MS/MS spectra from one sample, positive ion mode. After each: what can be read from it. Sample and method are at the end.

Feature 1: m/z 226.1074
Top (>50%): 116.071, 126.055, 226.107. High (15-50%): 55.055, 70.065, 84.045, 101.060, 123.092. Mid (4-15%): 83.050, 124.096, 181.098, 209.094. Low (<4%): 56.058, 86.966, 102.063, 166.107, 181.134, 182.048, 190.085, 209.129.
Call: Ion C11H16NO4+, likely [M+H]+ of C11H15NO4; structure open. Estimated probability 0.86. Observed at 0.5 min.
Peak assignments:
  226.107: C11H16NO4+ precursor
  126.055: C6H8NO2+
  116.071: C5H10NO2+
  101.060: C5H9O2+
  84.045: C4H6NO+
  83.050: C5H7O+
  70.065: C4H8N+
  55.055: C4H7+
Candidates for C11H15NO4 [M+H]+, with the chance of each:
  9% 5-(3-hydroxy-2-methyl-4-oxo-1-pyridinyl)pentanoic acid, Cc1c(O)c(=O)ccn1CCCCC(=O)O
  5% Cc1cc(O)cc(=O)n1CCCCC(=O)O (in silico)
  86% something else

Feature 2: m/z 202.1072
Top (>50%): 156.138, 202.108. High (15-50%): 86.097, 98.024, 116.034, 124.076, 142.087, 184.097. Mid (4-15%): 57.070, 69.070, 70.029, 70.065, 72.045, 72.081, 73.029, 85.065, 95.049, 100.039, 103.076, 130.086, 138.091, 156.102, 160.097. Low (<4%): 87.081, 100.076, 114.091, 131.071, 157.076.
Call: [M+H-H2O]+ of C9H17NO5, probably pantothenic acid, CC(C)(CO)C(O)C(=O)NCCC(=O)O. Likely class: Organooxygen compounds. Estimated probability 0.84. Observed at 0.5 min.
Peak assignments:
  202.108: C9H16NO4+ precursor
  184.097: C9H14NO3+ loss of H2O
  160.097: C7H14NO3+ loss of C2H2O
  156.102: C8H14NO2+ loss of CH2O2
  142.087: C7H12NO2+ loss of C2H4O2
  138.091: C8H12NO+ loss of CH2O2 + H2O
  131.071: C6H11O3+ loss of C3H5NO
  130.086: C6H12NO2+ loss of C3H4O2
  124.076: C7H10NO+ loss of C2H6O3
  116.034: C4H6NO3+ loss of C5H10O
  114.091: C6H12NO+ loss of C3H4O3
  103.076: C5H11O2+ loss of C4H5NO2
  100.076: C5H10NO+
  100.039: C4H6NO2+
  98.024: C4H4NO2+
  95.049: C6H7O+
  87.081: C5H11O+
  86.097: C5H12N+
  85.065: C5H9O+
  73.029: C3H5O2+
  72.081: C4H10N+
  72.045: C3H6NO+
  70.065: C4H8N+
  70.029: C3H4NO+
  69.070: C5H9+
  57.070: C4H9+
Candidates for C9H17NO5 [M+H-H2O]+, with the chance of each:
  84% pantothenic acid, CC(C)(CO)C(O)C(=O)NCCC(=O)O
  16% something else

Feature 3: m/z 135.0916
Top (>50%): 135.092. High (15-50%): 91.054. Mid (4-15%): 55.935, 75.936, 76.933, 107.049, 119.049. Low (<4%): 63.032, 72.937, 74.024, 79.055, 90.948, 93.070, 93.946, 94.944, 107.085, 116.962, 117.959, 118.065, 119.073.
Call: Ion formula C8H11N2+; adduct and structure open. Observed at 0.5 min.

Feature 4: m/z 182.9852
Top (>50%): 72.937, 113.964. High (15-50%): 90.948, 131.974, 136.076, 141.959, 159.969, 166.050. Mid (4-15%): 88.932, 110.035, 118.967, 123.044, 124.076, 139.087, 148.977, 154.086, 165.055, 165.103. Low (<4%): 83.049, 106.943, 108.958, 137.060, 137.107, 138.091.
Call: Probably not a sample metabolite as such: iron adduct ion, FeC5H7N2O2+. Estimated probability 0.94. Observed at 0.5 min.

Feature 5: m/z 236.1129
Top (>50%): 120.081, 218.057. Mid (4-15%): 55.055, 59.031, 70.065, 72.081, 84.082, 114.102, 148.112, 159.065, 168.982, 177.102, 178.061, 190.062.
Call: Tentative composition C9H18NO6+. A better scan would help confirm this. Observed at 0.6 min.

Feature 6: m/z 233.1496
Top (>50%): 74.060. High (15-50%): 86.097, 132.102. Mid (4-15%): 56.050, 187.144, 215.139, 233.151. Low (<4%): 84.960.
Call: Ion C10H21N2O4+, likely [M+H]+ of C10H20N2O4; structure open. Estimated probability 0.99. Observed at 0.6 min.
Peak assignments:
  233.151: C10H21N2O4+ precursor
  215.139: C10H19N2O3+ loss of H2O
  187.144: C9H19N2O2+ loss of CH2O2
  132.102: C6H14NO2+
  86.097: C5H12N+
  74.060: C3H8NO+
  56.050: C3H6N+
Candidates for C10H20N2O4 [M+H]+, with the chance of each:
  30% Threonylleucine, CC(C)CC(NC(=O)C(N)C(C)O)C(=O)O
  10% Thr-Ile, CCC(C)C(NC(=O)C(N)C(C)O)C(=O)O
  60% something else

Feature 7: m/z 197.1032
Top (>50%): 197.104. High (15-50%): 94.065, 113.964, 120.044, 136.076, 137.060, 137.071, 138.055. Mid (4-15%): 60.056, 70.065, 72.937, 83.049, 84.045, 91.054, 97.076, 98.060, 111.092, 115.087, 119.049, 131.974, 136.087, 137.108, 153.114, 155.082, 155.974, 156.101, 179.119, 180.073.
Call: Ion formula C8H13N4O2+; adduct and structure open. Observed at 0.6 min.

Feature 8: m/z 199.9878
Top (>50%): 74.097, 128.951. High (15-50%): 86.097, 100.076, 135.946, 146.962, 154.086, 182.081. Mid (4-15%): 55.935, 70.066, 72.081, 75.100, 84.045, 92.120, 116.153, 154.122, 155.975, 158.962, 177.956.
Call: Reads as inorganic or metal-containing ion. A better scan would help confirm this. Estimated probability 0.78. Observed at 0.6 min.

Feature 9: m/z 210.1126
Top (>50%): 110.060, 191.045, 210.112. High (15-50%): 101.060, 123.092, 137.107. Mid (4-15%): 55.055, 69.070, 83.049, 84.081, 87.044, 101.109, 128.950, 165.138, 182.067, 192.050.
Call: Tentative composition C11H16NO3+. Estimated probability 0.70. Observed at 0.6 min.
Peak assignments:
  210.112: C11H16NO3+ precursor
  110.060: C6H8NO+
  101.060: C5H9O2+
  87.044: C4H7O2+
  84.081: C5H10N+
  83.049: C5H7O+
  69.070: C5H9+
  55.055: C4H7+
Candidates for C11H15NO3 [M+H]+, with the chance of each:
  14% 5-hydroxy-N-(2-hydroxyphenyl)pentanamide, O=C(CCCCO)Nc1ccccc1O
  5% 5-hydroxy-N-(4-hydroxyphenyl)pentanamide, O=C(CCCCO)Nc1ccc(O)cc1
  5% 5-(4-aminophenoxy)pentanoic acid, Nc1ccc(OCCCCC(=O)O)cc1
  76% something else

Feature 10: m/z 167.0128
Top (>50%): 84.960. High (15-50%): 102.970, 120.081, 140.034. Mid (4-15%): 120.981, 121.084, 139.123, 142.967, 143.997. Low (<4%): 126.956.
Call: Probably not a sample metabolite as such: calcium adduct ion, CaC5H7N2O2+. Estimated probability 0.86. Observed at 0.6 min.

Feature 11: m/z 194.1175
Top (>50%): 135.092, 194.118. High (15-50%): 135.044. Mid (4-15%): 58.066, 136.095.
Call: Tentative composition C11H16NO2+. Observed at 0.6 min.

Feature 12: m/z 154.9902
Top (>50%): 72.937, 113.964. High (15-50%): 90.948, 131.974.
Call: Reads as inorganic or metal-containing ion. Estimated probability 0.80. Observed at 0.6 min.

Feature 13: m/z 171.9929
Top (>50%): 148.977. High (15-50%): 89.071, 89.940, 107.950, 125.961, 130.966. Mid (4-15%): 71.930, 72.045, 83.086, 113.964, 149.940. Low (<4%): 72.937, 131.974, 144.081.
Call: Reads as inorganic or metal-containing ion. Estimated probability 0.80. Observed at 0.6 min.

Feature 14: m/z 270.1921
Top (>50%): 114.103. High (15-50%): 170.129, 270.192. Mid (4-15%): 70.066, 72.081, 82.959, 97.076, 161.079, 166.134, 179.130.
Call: Tentative composition C12H24N5O2+. Estimated probability 0.79. Observed at 0.6 min.
Peak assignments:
  270.192: C12H24N5O2+ precursor
  179.130: C9H15N4+ loss of C3H9NO2
  170.129: C8H16N3O+
  166.134: C9H16N3+
  114.103: C5H12N3+
  97.076: C5H9N2+
  72.081: C4H10N+
  70.066: C4H8N+

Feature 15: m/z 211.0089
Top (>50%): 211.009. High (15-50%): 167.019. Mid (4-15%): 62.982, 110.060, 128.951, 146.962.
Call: Mass differences fit CO2 to 167.019. Observed at 0.7 min.

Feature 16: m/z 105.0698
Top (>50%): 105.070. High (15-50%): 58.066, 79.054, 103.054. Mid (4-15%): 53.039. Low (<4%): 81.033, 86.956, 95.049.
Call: Ion formula C8H9+; adduct and structure open. Observed at 0.7 min.

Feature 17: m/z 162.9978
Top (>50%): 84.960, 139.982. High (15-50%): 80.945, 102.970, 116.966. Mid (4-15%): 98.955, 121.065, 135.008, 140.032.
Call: Reads as inorganic or metal-containing ion. A better scan would help confirm this. Estimated probability 0.77. Observed at 0.7 min.

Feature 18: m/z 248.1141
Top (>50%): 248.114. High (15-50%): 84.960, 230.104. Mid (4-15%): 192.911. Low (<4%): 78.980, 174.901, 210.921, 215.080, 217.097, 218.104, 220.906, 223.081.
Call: Mass differences fit H2O to 230.104, CH2O to 218.104. Observed at 0.7 min.

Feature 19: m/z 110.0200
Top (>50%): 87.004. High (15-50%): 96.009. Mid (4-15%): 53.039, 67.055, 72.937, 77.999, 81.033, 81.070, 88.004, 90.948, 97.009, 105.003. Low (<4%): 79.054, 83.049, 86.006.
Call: Probably not a sample metabolite as such: magnesium adduct ion, MgC2H4N3O+. A better scan would help confirm this. Estimated probability 0.90. Observed at 0.7 min.

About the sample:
Species: Rattus norvegicus
Acquired on: Q Exactive
Preparation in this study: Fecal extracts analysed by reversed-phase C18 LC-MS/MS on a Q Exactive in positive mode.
Treatment: control diet
Setting: chronic disruption of rhythms
Material: feces
Study: ONR Primary - Rat - fecal
Repository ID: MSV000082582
